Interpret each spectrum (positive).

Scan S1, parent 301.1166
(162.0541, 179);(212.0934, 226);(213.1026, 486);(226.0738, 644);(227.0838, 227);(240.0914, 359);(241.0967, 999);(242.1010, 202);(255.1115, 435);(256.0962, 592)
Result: Likely formula C16H16N2O4 ([M+H]+, ion C16H17N2O4+). Estimated probability 0.74. Observed at 3.3 min.
Assigned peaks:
  m/z 162.0541 C9H8NO2+
  m/z 212.0934 C13H12N2O+•
  m/z 213.1026 C13H13N2O+ (loss of C3H4O3)
  m/z 226.0738 C13H10N2O2+•
  m/z 241.0967 C14H13N2O2+ (loss of C2H4O2)
  m/z 255.1115 C15H15N2O2+ (loss of CH2O2)
  m/z 256.0962 C15H14NO3+ (loss of CH3NO)

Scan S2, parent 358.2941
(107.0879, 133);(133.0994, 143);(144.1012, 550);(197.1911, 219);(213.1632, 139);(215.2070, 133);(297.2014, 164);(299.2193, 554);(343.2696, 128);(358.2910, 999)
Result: Losses from the precursor: C3H9N to 299.2193. No confident formula. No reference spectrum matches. Observed at 5.2 min.

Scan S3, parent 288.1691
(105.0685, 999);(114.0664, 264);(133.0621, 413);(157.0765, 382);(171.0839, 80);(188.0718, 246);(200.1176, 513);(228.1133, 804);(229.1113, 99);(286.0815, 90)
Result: Ion formula probably C16H22N3O2+. Another ion of the same compound would help confirm this. Estimated probability 0.66. Observed at 3.8 min.
Assigned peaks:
  m/z 114.0664 C4H8N3O+
  m/z 157.0765 C10H9N2+
  m/z 200.1176 C12H14N3+ (loss of C4H8O2)
  m/z 228.1133 C13H14N3O+ (loss of C3H8O)

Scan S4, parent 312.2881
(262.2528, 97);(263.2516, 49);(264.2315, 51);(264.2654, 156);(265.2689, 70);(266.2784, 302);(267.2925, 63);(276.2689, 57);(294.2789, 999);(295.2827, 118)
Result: The ion is C19H38NO2+. A better scan would help confirm this. Estimated probability 0.98. Observed at 5.3 min.
Assigned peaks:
  m/z 262.2528 C18H32N+ (loss of CH6O2)
  m/z 264.2315 C17H30NO+ (loss of C2H8O)
  m/z 276.2689 C19H34N+ (loss of 2 H2O)
  m/z 294.2789 C19H36NO+ (loss of H2O)

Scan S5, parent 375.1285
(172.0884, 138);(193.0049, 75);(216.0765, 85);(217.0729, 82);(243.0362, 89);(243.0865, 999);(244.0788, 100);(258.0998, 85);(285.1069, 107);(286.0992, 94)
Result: Likely formula C17H18N4O6 ([M+H]+, ion C17H19N4O6+). A better scan would help confirm this. Estimated probability 0.74. Observed at 2.9 min.
Assigned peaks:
  m/z 172.0884 C12H12O+•
  m/z 216.0765 C11H10N3O2+
  m/z 243.0362 C7H7N4O6+
  m/z 243.0865 C12H11N4O2+
  m/z 244.0788 C8H12N4O5+•
Candidates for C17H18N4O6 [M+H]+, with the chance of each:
  17% 1-(a-ribofuranosyl)-lumichrome, Cc1cc2nc3c(=O)[nH]c(=O)n(C4OC(CO)C(O)C4O)c3nc2cc1C
  4% Cc1cc2nc3c(=O)[nH]c(=O)nc-3n(C3OC(CO)C(O)C3O)c2cc1C
  4% Vitamin B2 aldehyde, Cc1cc2nc3c(=O)[nH]c(=O)nc-3n(CC(O)C(O)C(O)C=O)c2cc1C
  3% Cc1cc2nc3c(=O)n(C4OC(CO)C(O)C4O)c(=O)nc-3[nH]c2cc1C (in silico)
  3% Cc1cc2nc3c(=O)[nH]c(=O)nc-3n(CC3OC(O)C(O)C3O)c2cc1C
  69% something else

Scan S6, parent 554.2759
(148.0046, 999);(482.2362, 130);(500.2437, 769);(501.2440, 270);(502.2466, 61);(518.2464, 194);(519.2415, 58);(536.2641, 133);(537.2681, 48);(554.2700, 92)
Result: The ion is C26H45NNaO8S+. A better scan would help confirm this. Observed at 3.6 min.

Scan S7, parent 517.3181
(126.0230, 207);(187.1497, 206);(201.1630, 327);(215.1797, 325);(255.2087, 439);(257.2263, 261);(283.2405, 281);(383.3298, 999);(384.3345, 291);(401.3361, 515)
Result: The ion is C27H49O7S+. A better scan would help confirm this. Observed at 5.2 min.

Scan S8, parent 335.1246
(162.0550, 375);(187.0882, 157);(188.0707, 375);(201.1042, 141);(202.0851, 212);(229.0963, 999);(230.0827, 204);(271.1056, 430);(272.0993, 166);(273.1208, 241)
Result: No confident formula. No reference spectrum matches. Observed at 3.4 min.

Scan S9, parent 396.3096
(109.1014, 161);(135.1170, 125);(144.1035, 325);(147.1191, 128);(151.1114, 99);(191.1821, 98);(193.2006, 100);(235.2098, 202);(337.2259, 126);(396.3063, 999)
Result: Fragments with one fitting formula: 151.1114 C10H15O+, 135.1170 C10H15+, 109.1014 C8H13+. No confident formula. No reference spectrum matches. Observed at 5.4 min.

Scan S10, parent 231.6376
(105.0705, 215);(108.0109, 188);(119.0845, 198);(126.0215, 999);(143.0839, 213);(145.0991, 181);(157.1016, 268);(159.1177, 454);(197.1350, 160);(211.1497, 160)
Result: No confident formula. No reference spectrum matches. Observed at 3.7 min.

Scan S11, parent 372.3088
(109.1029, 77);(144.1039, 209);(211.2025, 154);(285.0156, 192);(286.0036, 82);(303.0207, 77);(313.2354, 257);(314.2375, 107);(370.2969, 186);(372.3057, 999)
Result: Losses from the precursor: C3H9N to 313.2354. No confident formula. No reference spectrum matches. Observed at 5.4 min.

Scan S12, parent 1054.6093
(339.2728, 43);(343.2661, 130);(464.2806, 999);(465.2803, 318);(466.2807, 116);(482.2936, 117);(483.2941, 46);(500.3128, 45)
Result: Tentatively CC(CCC(CCO)OS(=O)(=O)O)C1CCC2C3C(O)CC4CC(O)CCC4(C)C3CC(O)C12C or a related isomer (C26H46O8S, [2M+NH4]+). Another ion of the same compound would help confirm this. Estimated probability 0.50. Observed at 4.6 min.
Assigned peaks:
  m/z 343.2661 C20H39O2S+
  m/z 465.2803 C30H41O2S+

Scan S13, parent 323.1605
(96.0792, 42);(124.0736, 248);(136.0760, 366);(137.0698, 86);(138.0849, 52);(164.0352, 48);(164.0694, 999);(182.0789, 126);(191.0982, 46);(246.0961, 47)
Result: Ion formula probably C16H23N2O5+. A better scan would help confirm this. Estimated probability 0.89. Observed at 3.1 min.
Assigned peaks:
  m/z 136.0760 C8H10NO+
  m/z 137.0698 C7H9N2O+
  m/z 164.0694 C9H10NO2+

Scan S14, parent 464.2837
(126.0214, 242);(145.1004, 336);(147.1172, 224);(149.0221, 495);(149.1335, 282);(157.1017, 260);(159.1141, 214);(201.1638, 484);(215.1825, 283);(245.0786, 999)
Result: Ion formula probably C26H42NO4S+. A better scan would help confirm this. Estimated probability 0.88. Observed at 4.9 min.
Assigned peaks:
  m/z 126.0214 C2H8NO3S+
  m/z 145.1004 C11H13+
  m/z 147.1172 C11H15+
  m/z 149.0221 C8H5O3+
  m/z 201.1638 C15H21+
  m/z 215.1825 C13H27S+

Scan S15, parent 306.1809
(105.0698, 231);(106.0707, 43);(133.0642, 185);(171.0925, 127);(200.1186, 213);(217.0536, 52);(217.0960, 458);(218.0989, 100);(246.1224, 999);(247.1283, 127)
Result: Likely formula C16H23N3O3 ([M+H]+, ion C16H24N3O3+). Estimated probability 0.90. Observed at 3.9 min.
Assigned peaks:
  m/z 105.0698 C8H9+
  m/z 133.0642 C9H9O+
  m/z 217.0960 C12H13N2O2+ (loss of C4H11NO)
  m/z 246.1224 C13H16N3O2+ (loss of C3H8O)

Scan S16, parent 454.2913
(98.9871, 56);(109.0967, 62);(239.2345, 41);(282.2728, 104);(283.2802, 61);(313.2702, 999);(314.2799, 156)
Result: The ion is C21H45NO7P+. A better scan would help confirm this. Observed at 5.9 min.

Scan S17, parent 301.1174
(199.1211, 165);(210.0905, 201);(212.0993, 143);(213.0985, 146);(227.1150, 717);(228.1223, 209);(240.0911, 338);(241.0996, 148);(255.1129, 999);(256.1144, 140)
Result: Likely formula C16H16N2O4 ([M+H]+, ion C16H17N2O4+). Observed at 4.0 min.

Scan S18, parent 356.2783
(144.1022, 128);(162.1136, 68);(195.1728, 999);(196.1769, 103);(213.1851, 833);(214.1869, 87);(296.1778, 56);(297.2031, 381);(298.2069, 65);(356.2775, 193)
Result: Tentatively the lipid CAR 13:1 (C20H37NO4, [M+H]+). A better scan would help confirm this. Estimated probability 0.55. Observed at 5.0 min.
Assigned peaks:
  m/z 144.1022 C7H14NO2+
  m/z 195.1728 C13H23O+
  m/z 213.1851 C13H25O2+
  m/z 356.2775 C20H38NO4+ (precursor)

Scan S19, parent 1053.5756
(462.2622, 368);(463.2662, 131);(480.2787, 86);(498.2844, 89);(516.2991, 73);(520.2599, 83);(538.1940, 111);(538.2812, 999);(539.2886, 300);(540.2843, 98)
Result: The ion is C52H90N2NaO14S2+. Much of the strong signal is not assigned to this ion. Observed at 3.8 min.

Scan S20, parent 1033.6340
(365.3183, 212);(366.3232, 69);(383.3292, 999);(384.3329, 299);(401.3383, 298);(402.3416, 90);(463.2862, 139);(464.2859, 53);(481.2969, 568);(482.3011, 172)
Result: Ion formula probably C54H97O14S2+. Estimated probability 0.57. Observed at 5.4 min.
Assigned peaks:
  m/z 365.3183 C27H41+
  m/z 383.3292 C27H43O+
  m/z 401.3383 C27H45O2+
  m/z 463.2862 C27H43O4S+

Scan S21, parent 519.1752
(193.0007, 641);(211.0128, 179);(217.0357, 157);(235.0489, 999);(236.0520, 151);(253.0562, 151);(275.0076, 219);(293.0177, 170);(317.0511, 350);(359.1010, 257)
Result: Candidate ion formulas, none certain: C28H27N2O8+ 0.13. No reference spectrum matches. Observed at 2.8 min.

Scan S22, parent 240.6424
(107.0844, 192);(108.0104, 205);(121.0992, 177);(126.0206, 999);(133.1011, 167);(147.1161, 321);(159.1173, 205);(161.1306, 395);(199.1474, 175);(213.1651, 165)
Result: No confident formula. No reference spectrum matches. Observed at 4.2 min.

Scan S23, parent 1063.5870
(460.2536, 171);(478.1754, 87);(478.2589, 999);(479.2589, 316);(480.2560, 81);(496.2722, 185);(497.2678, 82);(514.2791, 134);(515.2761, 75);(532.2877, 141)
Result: Likely formula C23H41N5O9 ([2M+H]+, ion C46H83N10O18+). Class: Carboxylic acids and derivatives. Another ion of the same compound would help confirm this. Estimated probability 0.85. Observed at 3.4 min.

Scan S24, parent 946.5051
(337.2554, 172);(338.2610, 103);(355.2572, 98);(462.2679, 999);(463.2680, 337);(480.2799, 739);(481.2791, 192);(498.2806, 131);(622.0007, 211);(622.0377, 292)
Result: Ion formula probably C47H77O19+. The selected precursor is its M+1 isotope peak. Observed at 3.9 min.

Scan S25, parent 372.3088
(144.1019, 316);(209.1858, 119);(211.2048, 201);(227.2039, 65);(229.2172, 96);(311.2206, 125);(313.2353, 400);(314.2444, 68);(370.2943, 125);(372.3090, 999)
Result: The ion is C21H42NO4+. Observed at 5.4 min.

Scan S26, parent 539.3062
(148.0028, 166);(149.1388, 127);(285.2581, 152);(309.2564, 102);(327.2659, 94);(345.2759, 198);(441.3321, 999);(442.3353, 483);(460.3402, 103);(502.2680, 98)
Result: Fragments with one fitting formula: 149.1388 C5H17N4O+. No confident formula. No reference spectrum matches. Observed at 5.2 min.

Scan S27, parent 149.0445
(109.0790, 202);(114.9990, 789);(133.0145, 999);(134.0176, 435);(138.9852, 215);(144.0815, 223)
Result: Ion formula probably C5H9O5+. A better scan would help confirm this. Much of the strong signal is not assigned to this ion. Observed at 3.1 min.

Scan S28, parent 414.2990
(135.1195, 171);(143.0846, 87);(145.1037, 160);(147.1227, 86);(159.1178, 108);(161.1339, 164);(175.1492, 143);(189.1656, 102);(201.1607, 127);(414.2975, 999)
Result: The ion is C26H40NO3+. A better scan would help confirm this. Observed at 5.1 min.

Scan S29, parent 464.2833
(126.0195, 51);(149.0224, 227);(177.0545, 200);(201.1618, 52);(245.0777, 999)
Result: The ion is C26H42NO4S+. A better scan would help confirm this. Much of the strong signal is not assigned to this ion. Observed at 4.9 min.

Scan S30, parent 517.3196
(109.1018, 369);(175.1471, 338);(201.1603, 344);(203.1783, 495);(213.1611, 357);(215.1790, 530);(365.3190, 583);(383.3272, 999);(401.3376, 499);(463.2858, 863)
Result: Ion formula probably C27H49O7S+. Another ion of the same compound would help confirm this. Observed at 5.3 min.

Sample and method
Source given for the study: animalia
Instrument: maXis
Preparation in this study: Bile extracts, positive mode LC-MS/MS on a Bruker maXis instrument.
Method: positive mode LC-MS/MS, maXis
Material: bile
Title: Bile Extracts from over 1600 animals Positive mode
Keywords: Bile Acids, Animals, Bile Salts
